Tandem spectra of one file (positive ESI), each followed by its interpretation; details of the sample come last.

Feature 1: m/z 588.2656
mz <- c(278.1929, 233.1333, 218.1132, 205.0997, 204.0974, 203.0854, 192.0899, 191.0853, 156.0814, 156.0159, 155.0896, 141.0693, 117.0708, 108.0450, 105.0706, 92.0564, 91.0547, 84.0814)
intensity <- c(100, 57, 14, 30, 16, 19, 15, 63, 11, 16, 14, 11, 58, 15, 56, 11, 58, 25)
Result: Fragments with one fitting formula: 156.0814 C11H10N+, 117.0708 C9H9+, 105.0706 C8H9+, 91.0547 C7H7+, 84.0814 C5H10N+. Commonly read as 91.0547 (benzyl or tropylium), 84.0814 (lysine or pipecolate immonium), though other structures fit. Formula: undetermined. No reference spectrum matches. RT 2.6 min.

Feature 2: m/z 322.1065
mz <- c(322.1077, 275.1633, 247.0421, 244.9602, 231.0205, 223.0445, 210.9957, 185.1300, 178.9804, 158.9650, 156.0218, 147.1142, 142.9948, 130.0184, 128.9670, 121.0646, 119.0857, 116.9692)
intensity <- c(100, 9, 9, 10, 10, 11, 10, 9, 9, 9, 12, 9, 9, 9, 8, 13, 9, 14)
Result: Ion formula C17H17NNaO4+; adduct and structure open. This ion alone may not settle the call. RT 2.8 min.

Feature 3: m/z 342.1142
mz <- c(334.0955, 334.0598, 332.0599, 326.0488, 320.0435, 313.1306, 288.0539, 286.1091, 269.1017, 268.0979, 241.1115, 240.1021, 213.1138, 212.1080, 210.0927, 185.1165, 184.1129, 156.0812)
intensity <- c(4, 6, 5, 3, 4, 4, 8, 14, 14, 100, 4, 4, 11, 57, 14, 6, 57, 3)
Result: Formula candidates: C19H17FNO4+ (score 0.19, explains 71%). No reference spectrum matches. RT 2.9 min.

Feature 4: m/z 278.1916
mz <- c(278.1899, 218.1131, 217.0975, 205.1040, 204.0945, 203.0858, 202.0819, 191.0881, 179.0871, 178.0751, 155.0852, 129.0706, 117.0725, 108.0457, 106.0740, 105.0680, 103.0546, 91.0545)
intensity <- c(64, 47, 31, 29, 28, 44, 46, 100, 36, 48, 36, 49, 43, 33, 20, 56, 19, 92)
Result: Ion formula C20H24N+; adduct and structure open. This scan alone may not settle the call. Much of the strong signal is not assigned to this ion. RT 3.1 min.

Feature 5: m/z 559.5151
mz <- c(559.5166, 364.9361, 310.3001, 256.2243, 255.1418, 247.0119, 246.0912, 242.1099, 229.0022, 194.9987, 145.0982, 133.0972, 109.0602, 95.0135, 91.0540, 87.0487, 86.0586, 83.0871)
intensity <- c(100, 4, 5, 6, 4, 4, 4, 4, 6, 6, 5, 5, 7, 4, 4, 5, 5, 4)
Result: Ion formula C34H68N2NaO2+; adduct and structure open. This ion alone may not settle the call. RT 6.3 min.

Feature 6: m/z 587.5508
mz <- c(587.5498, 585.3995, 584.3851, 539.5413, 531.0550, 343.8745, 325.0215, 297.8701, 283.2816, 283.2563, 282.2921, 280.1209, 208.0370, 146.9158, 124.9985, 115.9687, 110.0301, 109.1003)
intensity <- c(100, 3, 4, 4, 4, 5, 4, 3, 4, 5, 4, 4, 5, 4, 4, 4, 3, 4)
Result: Ion formula C36H72N2NaO2+; adduct and structure open. This ion alone may not settle the call. RT 6.8 min.

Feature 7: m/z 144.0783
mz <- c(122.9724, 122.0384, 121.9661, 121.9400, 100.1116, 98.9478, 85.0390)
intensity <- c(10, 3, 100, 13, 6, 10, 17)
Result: Formula: undetermined. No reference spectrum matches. RT 8.2 min.

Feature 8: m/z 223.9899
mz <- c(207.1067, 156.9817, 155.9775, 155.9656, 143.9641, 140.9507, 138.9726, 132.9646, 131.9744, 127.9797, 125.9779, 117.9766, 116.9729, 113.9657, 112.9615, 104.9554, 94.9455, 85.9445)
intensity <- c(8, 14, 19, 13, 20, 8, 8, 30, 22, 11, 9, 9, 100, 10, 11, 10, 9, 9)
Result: Reads as inorganic or metal-containing ion. This scan alone may not settle the call. (p = 0.73). RT 8.9 min.

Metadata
MS platform: maXis
Run type: blank
Title: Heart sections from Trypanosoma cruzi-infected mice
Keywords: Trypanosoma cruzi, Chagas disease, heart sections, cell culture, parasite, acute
